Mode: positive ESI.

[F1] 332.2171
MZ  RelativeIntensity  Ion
84.0809  9  C5H10N+
86.0968  100  C5H12N+
87.1006  9
110.0699  9
120.0551  7  C6H6N3+
120.0806  43  C8H10N+
129.1034  19
132.1021  49  C6H14NO2+
136.0752  7  C8H10NO+
149.0619  7
155.1180  9  C8H15N2O+
166.0860  8  C9H12NO2+
173.1275  57  C8H17N2O2+
183.1104  10
201.1235  14  C9H17N2O3+
219.1330  40  C9H19N2O4+
220.1351  7
245.1293  10
-> [M+H]+ of C15H29N3O5; a weak lead is Leu-Ser-Ile, CCC(C)C(NC(=O)C(CO)NC(=O)C(N)CC(C)C)C(=O)O or something close to it. tR 3.6 min.
Possible structures for C15H29N3O5 [M+H]+ (probability): Ile-Ser-Ile, CCC(C)C(N)C(=O)NC(CO)C(=O)NC(C(=O)O)C(C)CC 0.11; Leu-Ser-Leu, CC(C)CC(N)C(=O)NC(CO)C(=O)NC(CC(C)C)C(=O)O 0.06; Ile-Ser-Leu, CCC(C)C(N)C(=O)NC(CO)C(=O)NC(CC(C)C)C(=O)O 0.04; Leu-Ser-Ile, CCC(C)C(NC(=O)C(CO)NC(=O)C(N)CC(C)C)C(=O)O 0.04; none of these 0.75

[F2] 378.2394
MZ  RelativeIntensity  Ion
72.0810  17  C4H10N+
86.0958  100  C5H12N+
104.0528  16
110.0705  8  C5H8N3+
120.0803  63  C8H10N+
129.1028  16
132.1029  8
166.0869  20
172.1165  58
173.1204  10
185.1637  91  C10H21N2O+
213.1594  8  C11H21N2O2+
217.1373  51
218.1409  7
219.1430  8
245.1866  7
265.1533  12  C14H21N2O3+
279.1681  12
-> [M+H]+ of C20H31N3O4; a weak lead is Val-Ile-Phe, CCC(C)C(NC(=O)C(N)C(C)C)C(=O)NC(Cc1ccccc1)C(=O)O or something close to it. tR 3.9 min.
Possible structures for C20H31N3O4 [M+H]+ (probability): Val-Leu-Phe, CC(C)CC(NC(=O)C(N)C(C)C)C(=O)NC(Cc1ccccc1)C(=O)O 0.19; Val-Ile-Phe, CCC(C)C(NC(=O)C(N)C(C)C)C(=O)NC(Cc1ccccc1)C(=O)O 0.08; none of these 0.73

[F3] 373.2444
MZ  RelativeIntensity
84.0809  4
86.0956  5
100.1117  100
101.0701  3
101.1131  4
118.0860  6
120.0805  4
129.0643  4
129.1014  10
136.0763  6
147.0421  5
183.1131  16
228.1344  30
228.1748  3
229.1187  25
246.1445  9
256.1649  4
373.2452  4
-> Fragments with one fitting formula: 118.0860 C5H12NO2+, 100.1117 C6H14N+. No formula scored well. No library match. tR 3.0 min.

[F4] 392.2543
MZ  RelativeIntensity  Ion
86.0961  100  C5H12N+
87.0989  5
120.0812  25  C8H10N+
129.1030  5
166.0846  6
199.1796  84  C11H23N2O+
200.1809  4
227.1794  8  C17H23+
279.1678  8
-> [M+H]+ of C21H33N3O4; a weak lead is Leu-Leu-Phe, CC(C)CC(N)C(=O)NC(CC(C)C)C(=O)NC(Cc1ccccc1)C(=O)O or something close to it. tR 4.2 min.
Possible structures for C21H33N3O4 [M+H]+ (probability): Leu-Leu-Phe, CC(C)CC(N)C(=O)NC(CC(C)C)C(=O)NC(Cc1ccccc1)C(=O)O 0.21; Ile-Leu-Phe, CCC(C)C(N)C(=O)NC(CC(C)C)C(=O)NC(Cc1ccccc1)C(=O)O 0.05; Leu-Ile-Phe, CCC(C)C(NC(=O)C(N)CC(C)C)C(=O)NC(Cc1ccccc1)C(=O)O 0.05; Ile-Ile-Phe, CCC(C)C(N)C(=O)NC(C(=O)NC(Cc1ccccc1)C(=O)O)C(C)CC 0.04; none of these 0.65

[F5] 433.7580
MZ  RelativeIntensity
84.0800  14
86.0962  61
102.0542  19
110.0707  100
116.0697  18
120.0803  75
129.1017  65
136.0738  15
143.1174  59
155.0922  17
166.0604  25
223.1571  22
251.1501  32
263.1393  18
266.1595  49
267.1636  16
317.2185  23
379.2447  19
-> Fragments with one fitting formula: 155.0922 C6H11N4O+, 143.1174 C7H15N2O+, 129.1017 C6H13N2O+, 120.0803 C8H10N+, 116.0697 C5H10NO2+, 110.0707 C5H8N3+, 102.0542 C4H8NO2+, 86.0962 C5H12N+, 84.0800 C5H10N+. Possible markers: 120.0803 (phenylalanine immonium), 110.0707 (histidine immonium), 86.0962 (leucine or isoleucine immonium). No formula scored well. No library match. tR 3.7 min.

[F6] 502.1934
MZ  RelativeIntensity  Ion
121.0278  7  C7H5O2+
122.0306  1
129.1030  1
136.0635  3
139.0389  1
148.0616  35  C6H6N5+
149.0625  3
160.0617  2  C7H6N5+
185.0840  1
197.1271  1
202.1094  9  C12H14N2O+•
203.1104  1
220.1195  24
221.1215  4
233.1259  1
382.1729  8
383.1764  2
502.1935  100  precursor
-> Ion formula probably C23H28N5O8+. tR 2.7 min.

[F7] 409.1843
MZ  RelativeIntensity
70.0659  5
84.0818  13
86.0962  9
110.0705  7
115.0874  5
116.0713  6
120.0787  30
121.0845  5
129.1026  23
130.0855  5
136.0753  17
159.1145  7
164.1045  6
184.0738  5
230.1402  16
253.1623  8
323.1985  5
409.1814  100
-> Fragments with one fitting formula: 136.0753 C8H10NO+, 110.0705 C5H8N3+, 86.0962 C5H12N+. Possible markers: 136.0753 (tyrosine immonium), 110.0705 (histidine immonium). No formula scored well. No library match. tR 3.2 min.

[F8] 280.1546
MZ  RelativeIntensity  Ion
117.0329  6  C8H5O+
134.0361  3
145.0277  39  C9H5O2+
146.0303  4
149.0577  3
177.0547  58  C10H9O3+ feruloyl acylium
178.0583  5
206.0557  11  C11H10O4+•
221.0801  100  C12H13O4+
222.0836  12
-> [M]+ of C15H22NO4, probably Feruloylcholine, COc1cc(C=CC(=O)OCC[N+](C)(C)C)ccc1O. Likely class: Cinnamic acids and derivatives. tR 2.9 min.
Possible structures for C15H22NO4 [M]+ (probability): Feruloylcholine, COc1cc(C=CC(=O)OCC[N+](C)(C)C)ccc1O 0.77; COc1ccc(C=CC(=O)OCC[N+](C)(C)C)cc1O 0.05; none of these 0.18

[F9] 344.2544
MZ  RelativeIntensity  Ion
70.0653  4
72.0797  24  C4H10N+
86.0961  89  C5H12N+
87.0915  6  C4H11N2+
110.0694  8
120.0815  11
129.1018  6  C6H13N2O+
132.0812  5  C9H10N+
132.0991  10
185.1645  100  C10H21N2O+
186.1674  6
211.1470  4  C16H19+
213.1602  9
231.1707  11
-> [M+H]+ of C17H33N3O4; a weak lead is Val-Leu-Ile, CCC(C)C(NC(=O)C(CC(C)C)NC(=O)C(N)C(C)C)C(=O)O or something close to it. Likely class: Polypeptides. tR 3.8 min.
Possible structures for C17H33N3O4 [M+H]+ (probability): Val-Ile-Ile, CCC(C)C(NC(=O)C(NC(=O)C(N)C(C)C)C(C)CC)C(=O)O 0.06; Val-Ile-Leu, CCC(C)C(NC(=O)C(N)C(C)C)C(=O)NC(CC(C)C)C(=O)O 0.04; Val-Leu-Ile, CCC(C)C(NC(=O)C(CC(C)C)NC(=O)C(N)C(C)C)C(=O)O 0.03; none of these 0.87

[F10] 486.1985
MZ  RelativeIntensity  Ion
105.0326  4  C7H5O+
136.0615  2  C5H6N5+
148.0615  39  C6H6N5+
149.0639  3
160.0619  1
185.0816  1
202.1080  7  C10H12N5+
203.1102  1
220.1189  25  C10H14N5O+
221.1216  3
486.1984  100  precursor
-> Ion formula probably C23H28N5O7+. tR 3.3 min.

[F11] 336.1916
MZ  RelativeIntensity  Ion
84.0802  5  C5H10N+
86.0957  15  C5H12N+
110.0708  10  C5H8N3+
111.0760  2
112.0861  2
119.0517  2
120.0805  100  C8H10N+
121.0826  6
129.1006  8
136.0748  8  C8H10NO+
155.0818  2
156.0716  2
175.1169  3
189.1237  6  C8H17N2O3+
221.0947  2
233.1662  6
274.1866  2
301.1339  2
-> [M+H]+ of C17H25N3O4; a weak lead is Phe-Ile-Gly, CCC(C)C(NC(=O)C(N)Cc1ccccc1)C(=O)NCC(=O)O or something close to it. tR 3.0 min.
Possible structures for C17H25N3O4 [M+H]+ (probability): Phe-Leu-Gly, CC(C)CC(NC(=O)C(N)Cc1ccccc1)C(=O)NCC(=O)O 0.11; Phe-Ile-Gly, CCC(C)C(NC(=O)C(N)Cc1ccccc1)C(=O)NCC(=O)O 0.10; none of these 0.79

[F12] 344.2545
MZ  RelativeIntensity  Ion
72.0807  25  C4H10N+
84.0443  4
84.0804  4  C5H10N+
86.0962  100  C5H12N+
87.0982  4
110.0681  4
120.0797  8  C8H10N+
129.1005  8
132.1022  10  C6H14NO2+
136.0771  4
183.1157  4
185.1643  42  C10H21N2O+
186.1664  5
197.1258  5
199.1805  9  C11H23N2O+
213.1584  7  C11H21N2O2+
231.1621  4
245.1847  22  C12H25N2O3+
-> [M+H]+ of C17H33N3O4; a weak lead is Val-Leu-Ile, CCC(C)C(NC(=O)C(CC(C)C)NC(=O)C(N)C(C)C)C(=O)O or something close to it. tR 3.7 min.

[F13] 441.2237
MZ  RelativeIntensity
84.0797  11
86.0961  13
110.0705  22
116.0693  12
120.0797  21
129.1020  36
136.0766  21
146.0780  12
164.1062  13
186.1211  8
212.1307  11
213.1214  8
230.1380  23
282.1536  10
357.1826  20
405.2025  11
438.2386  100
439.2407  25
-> Neutral losses: 2 H2O to 405.2025. Fragments with one fitting formula: 129.1020 C6H13N2O+, 120.0797 C8H10N+, 110.0705 C5H8N3+, 86.0961 C5H12N+. Possible markers: 120.0797 (phenylalanine immonium), 110.0705 (histidine immonium). No formula scored well. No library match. tR 3.5 min.

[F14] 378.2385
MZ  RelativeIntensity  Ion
72.0809  36  C4H10N+
86.0964  100  C5H12N+
87.0986  5
110.0711  6  C5H8N3+
120.0800  73  C8H10N+
121.0805  7
129.0971  5
132.0797  6  C9H10N+
136.0757  4  C8H10NO+
166.0876  31
167.0883  6
185.1648  82  C10H21N2O+
186.1700  9
197.1304  5
213.1594  12  C11H21N2O2+
265.1540  9  C14H21N2O3+
279.1657  7
302.1186  6
-> [M+H]+ of C20H31N3O4; a weak lead is Val-Ile-Phe, CCC(C)C(NC(=O)C(N)C(C)C)C(=O)NC(Cc1ccccc1)C(=O)O or something close to it. tR 4.0 min.
Possible structures for C20H31N3O4 [M+H]+ (probability): Val-Leu-Phe, CC(C)CC(NC(=O)C(N)C(C)C)C(=O)NC(Cc1ccccc1)C(=O)O 0.19; Val-Ile-Phe, CCC(C)C(NC(=O)C(N)C(C)C)C(=O)NC(Cc1ccccc1)C(=O)O 0.08; none of these 0.73

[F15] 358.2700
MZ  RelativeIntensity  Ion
86.0962  100  C5H12N+
87.0991  7
132.1023  4  C6H14NO2+
144.1015  4  C7H14NO2+
199.1803  47  C11H23N2O+
200.1844  6
227.1776  4
245.1853  21  C12H25N2O3+
-> Likely formula C18H35N3O4 ([M+H]+, ion C18H36N3O4+). tR 4.1 min.
Possible structures for C18H35N3O4 [M+H]+ (probability): Leu-leu-leu, CC(C)CC(N)C(=O)NC(CC(C)C)C(=O)NC(CC(C)C)C(=O)O 0.15; Ile-Ile-Ile, CCC(C)C(N)C(=O)NC(C(=O)NC(C(=O)O)C(C)CC)C(C)CC 0.04; none of these 0.81

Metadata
Source given for the study: food fermentation metagenome
Mass spectrometer: maXis
Preparation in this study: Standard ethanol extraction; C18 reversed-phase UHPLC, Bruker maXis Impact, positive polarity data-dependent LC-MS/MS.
Run details: extract: ethanol; dose: 7 uL injection; method: maXis Impact, C18 RP-UHPLC, positive mode LC-MS/MS
Data set: GFOP - Food - Plate4 fermented
